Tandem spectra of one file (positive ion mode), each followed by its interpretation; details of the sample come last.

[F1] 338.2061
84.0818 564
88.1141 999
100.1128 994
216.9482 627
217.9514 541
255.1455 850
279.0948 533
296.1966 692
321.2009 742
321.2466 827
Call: Neutral losses: C2H2O to 296.1966. By mass alone: 100.1128 C6H14N+, 84.0818 C5H10N+. Often a marker: 84.0818 (lysine or pipecolate immonium); isomers are possible. Retention time: 19.0 min.

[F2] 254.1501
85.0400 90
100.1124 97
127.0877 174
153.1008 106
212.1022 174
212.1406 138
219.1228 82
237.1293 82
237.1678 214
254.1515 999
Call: Neutral losses: C2H2O to 212.1406. By mass alone: 127.0877 C6H11N2O+, 100.1124 C6H14N+, 85.0400 C3H5N2O+. Retention time: 19.1 min.

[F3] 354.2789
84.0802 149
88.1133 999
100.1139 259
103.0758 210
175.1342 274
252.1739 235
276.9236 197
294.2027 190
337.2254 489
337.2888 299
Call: By mass alone: 88.1133 C5H14N+, 84.0802 C5H10N+. Retention time: 19.1 min.

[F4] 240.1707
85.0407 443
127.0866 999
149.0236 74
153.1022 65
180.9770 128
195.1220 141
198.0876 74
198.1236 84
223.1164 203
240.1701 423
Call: Ranked ion formulas (unconfirmed): C12H22N3O2+ 0.68. Assuming C12H22N3O2+: fragment formulas: 198.1236 C9H16N3O2+, 153.1022 C8H13N2O+, 127.0866 C6H11N2O+, 85.0407 C3H5N2O+. Retention time: 19.3 min.

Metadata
Sample: run type: pooled QC
Data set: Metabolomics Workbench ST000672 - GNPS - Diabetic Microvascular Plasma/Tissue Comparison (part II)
